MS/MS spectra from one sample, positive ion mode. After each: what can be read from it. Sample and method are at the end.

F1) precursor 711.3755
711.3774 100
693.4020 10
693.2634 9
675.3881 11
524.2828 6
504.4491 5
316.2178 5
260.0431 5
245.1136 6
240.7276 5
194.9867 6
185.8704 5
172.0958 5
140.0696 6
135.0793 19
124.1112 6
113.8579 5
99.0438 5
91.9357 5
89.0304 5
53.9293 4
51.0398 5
Fragments with one fitting formula: 172.0958 C8H14NO3+, 140.0696 C7H10NO2+, 135.0793 C9H11O+, 124.1112 C8H14N+, 99.0438 C5H7O2+. Retention time: 5.4 min.

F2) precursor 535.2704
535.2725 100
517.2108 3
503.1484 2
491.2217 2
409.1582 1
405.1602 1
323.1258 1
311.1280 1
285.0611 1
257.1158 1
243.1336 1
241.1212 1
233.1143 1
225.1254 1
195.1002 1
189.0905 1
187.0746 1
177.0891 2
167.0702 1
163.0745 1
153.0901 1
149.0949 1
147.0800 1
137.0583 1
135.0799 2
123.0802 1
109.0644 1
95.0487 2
Fragments with one fitting formula: 153.0901 C9H13O2+, 149.0949 C10H13O+, 135.0799 C9H11O+, 109.0644 C7H9O+, 95.0487 C6H7O+. Retention time: 5.0 min.

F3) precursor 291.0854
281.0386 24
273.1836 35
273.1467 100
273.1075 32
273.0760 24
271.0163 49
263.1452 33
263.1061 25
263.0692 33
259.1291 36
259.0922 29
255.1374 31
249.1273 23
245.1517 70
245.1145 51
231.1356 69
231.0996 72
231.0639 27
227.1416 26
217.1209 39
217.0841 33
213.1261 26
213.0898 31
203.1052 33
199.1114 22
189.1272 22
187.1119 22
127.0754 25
Best ion formula, uncertain: C15H15O6+. Another ion of the same compound would help confirm this. Retention time: 6.1 min.

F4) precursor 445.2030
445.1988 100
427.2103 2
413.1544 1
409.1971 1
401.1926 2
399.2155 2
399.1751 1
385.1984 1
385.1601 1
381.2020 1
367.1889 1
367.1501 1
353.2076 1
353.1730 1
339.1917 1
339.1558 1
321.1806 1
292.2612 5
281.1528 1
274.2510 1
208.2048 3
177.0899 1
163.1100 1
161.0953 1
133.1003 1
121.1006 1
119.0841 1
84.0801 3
Fragments with one fitting formula: 133.1003 C10H13+, 121.1006 C9H13+, 84.0801 C5H10N+. Retention time: 6.7 min.

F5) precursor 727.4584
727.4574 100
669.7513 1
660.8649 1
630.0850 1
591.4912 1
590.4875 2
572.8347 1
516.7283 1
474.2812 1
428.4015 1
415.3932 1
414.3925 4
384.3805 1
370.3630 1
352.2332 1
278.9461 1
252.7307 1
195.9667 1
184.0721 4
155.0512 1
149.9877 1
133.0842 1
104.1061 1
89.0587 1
Fragments with one fitting formula: 104.1061 C5H14NO+, 89.0587 C4H9O2+. Retention time: 9.4 min.

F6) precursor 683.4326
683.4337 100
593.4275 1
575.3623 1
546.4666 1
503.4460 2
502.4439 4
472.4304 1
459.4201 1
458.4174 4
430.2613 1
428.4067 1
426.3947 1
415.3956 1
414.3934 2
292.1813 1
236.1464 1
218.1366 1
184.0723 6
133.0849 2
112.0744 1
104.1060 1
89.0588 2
Fragments with one fitting formula: 133.0849 C6H13O3+, 104.1060 C5H14NO+, 89.0588 C4H9O2+. Retention time: 9.4 min.

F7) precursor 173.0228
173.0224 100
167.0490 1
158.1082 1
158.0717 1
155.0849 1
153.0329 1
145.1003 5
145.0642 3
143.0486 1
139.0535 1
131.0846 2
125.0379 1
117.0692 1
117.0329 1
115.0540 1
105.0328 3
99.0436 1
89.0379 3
Best ion formula, uncertain: C10H5O3+. Retention time: 5.2 min.

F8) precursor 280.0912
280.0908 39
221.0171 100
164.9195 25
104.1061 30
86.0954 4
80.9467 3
Likely Glycero-3-phosphocholine, C[N+](C)(C)CCOP(=O)([O-])OCC(O)CO (C8H20NO6P, [M+Na]+). Estimated probability 0.83. Retention time: 0.6 min.
Annotated peaks: 86.0954: C5H12N+ (loss of C3H8NaO6P); 104.1061: C5H14NO+ choline; 221.0171: C5H11NaO6P+ (piece *CCOP(=O)([O-])OCC(O)CO); 280.0908: C8H20NNaO6P+ precursor
Ranked candidates for C8H20NO6P [M+Na]+: Glycero-3-phosphocholine, C[N+](C)(C)CCOP(=O)([O-])OCC(O)CO: 0.83; beta-glycerylphosphocholine, C[N+](C)(C)CCOP(=O)([O-])OC(CO)CO: 0.03; none of these: 0.14

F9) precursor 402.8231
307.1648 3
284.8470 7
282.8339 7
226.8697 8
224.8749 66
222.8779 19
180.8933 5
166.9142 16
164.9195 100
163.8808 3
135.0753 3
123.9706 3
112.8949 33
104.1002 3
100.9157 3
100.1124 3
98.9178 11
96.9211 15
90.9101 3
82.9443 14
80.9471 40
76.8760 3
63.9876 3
Reads as inorganic or metal-containing ion. Estimated probability 0.65. Retention time: 0.6 min.

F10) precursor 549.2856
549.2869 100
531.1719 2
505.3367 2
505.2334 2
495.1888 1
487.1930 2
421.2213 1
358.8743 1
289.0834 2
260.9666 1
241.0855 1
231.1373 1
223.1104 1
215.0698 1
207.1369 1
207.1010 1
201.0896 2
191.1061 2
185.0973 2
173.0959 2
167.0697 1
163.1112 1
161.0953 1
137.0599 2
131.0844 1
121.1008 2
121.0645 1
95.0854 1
C24H46NaO12+; most likely C24H46O12 as [M+Na]+. No structure assigned. Another ion of the same compound would help confirm this. Estimated probability 0.82. Retention time: 6.0 min.
Annotated peaks: 95.0854: C7H11+; 121.0645: C8H9O+; 121.1008: C9H13+; 131.0844: C10H11+; 161.0953: C11H13O+; 163.1112: C11H15O+; 167.0697: C9H11O3+; 173.0959: C12H13O+; 191.1061: C12H15O2+; 201.0896: C13H13O2+; 207.1010: C12H15O3+; 207.1369: C13H19O2+; 215.0698: C13H11O3+; 223.1104: C16H15O+; 231.1373: C15H19O2+; 549.2869: C24H46NaO12+ precursor

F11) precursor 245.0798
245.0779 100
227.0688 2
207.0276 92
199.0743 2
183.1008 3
Best ion formula, uncertain: C14H13O4+. Retention time: 5.8 min.

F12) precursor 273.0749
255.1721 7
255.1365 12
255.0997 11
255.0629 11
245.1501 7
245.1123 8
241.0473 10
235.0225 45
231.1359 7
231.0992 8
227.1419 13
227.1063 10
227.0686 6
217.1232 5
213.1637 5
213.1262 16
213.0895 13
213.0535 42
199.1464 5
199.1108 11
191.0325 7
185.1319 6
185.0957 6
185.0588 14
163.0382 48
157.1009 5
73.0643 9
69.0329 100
Losses from the precursor: H2O to 255.0629, C2H4O2 to 213.0535. Fragments with one fitting formula: 73.0643 C4H9O+, 69.0329 C4H5O+. Retention time: 6.1 min.

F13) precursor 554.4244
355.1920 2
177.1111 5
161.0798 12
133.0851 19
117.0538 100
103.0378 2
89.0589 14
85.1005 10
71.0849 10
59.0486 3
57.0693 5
Tentatively CCCCCCCCCCCCCOCCOCCOCCOCCOCCOCCOCC(=O)OC or a related isomer (C28H56O9, [M+NH4]+). Estimated probability 0.51. Retention time: 10.6 min.
Annotated peaks: 57.0693: C4H9+; 71.0849: C5H11+; 85.1005: C6H13+; 89.0589: C4H9O2+; 117.0538: C5H9O3+; 133.0851: C6H13O3+; 161.0798: C7H13O4+; 177.1111: C8H17O4+
Ranked candidates for C28H56O9 [M+NH4]+: CCCCCCCCCCCCCOCCOCCOCCOCCOCCOCCOCC(=O)OC: 0.41; CCCCCCCCCCCCOCCOCCOCCOCCOCCOCCOCCC(=O)OC: 0.05; none of these: 0.54

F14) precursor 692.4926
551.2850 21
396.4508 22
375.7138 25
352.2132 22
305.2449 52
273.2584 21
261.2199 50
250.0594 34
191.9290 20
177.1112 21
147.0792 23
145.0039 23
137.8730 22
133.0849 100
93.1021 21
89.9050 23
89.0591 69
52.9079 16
Best ion formula, uncertain: C36H70NO11+. Estimated probability 0.53. Retention time: 10.0 min.
Annotated peaks: 89.0591: C4H9O2+; 133.0849: C6H13O3+; 147.0792: C10H11O+; 177.1112: C8H17O4+; 261.2199: C18H29O+; 305.2449: C20H33O2+
Ranked candidates for C36H66O11 [M+NH4]+: CCCCCc1ccc(OCCOCCOCCOCCOCCOCCOCCOCCOCCOCCO)c(CCCCC)c1: 0.14; CCCCCCCCCCc1ccccc1OCCOCCOCCOCCOCCOCCOCCOCCOCCOCCO: 0.03; none of these: 0.83

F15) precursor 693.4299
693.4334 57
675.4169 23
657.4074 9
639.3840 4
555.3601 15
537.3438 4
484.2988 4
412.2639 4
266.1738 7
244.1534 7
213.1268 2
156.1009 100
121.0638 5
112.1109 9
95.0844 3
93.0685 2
Losses from the precursor: H2O to 675.4169. Fragments with one fitting formula: 156.1009 C8H14NO2+, 112.1109 C7H14N+. Retention time: 5.7 min.

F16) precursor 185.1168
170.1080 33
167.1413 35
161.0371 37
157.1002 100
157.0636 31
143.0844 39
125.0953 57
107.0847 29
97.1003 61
Best ion formula, uncertain: C10H17O3+. The call may need more than this one scan. Retention time: 8.1 min.

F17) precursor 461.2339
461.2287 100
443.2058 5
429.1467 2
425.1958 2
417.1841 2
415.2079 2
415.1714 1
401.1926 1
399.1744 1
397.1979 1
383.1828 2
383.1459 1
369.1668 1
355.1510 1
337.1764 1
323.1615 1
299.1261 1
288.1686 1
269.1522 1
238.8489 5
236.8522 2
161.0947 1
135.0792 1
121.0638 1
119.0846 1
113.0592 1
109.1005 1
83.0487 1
Fragments with one fitting formula: 161.0947 C11H13O+, 135.0792 C9H11O+, 121.0638 C8H9O+, 119.0846 C9H11+, 113.0592 C6H9O2+, 109.1005 C8H13+, 83.0487 C5H7O+. Retention time: 5.8 min.

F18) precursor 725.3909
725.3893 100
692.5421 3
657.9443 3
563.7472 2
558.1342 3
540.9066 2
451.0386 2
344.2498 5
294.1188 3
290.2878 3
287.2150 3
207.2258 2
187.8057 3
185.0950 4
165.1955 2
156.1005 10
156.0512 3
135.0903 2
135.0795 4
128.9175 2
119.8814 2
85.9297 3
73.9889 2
The ion is C32H62NaO16+. Another ion of the same compound would help confirm this. Retention time: 6.3 min.

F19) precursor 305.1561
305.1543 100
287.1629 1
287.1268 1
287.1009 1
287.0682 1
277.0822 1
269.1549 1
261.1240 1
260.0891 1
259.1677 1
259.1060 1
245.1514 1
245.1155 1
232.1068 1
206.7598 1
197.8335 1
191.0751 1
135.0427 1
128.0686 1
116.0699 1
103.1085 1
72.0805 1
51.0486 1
The ion is C12H26NaO7+. Another ion of the same compound would help confirm this. Retention time: 0.8 min.

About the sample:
Source given for the study: environmental samples
Mass spectrometer: LTQ Orbitrap Elite
Material: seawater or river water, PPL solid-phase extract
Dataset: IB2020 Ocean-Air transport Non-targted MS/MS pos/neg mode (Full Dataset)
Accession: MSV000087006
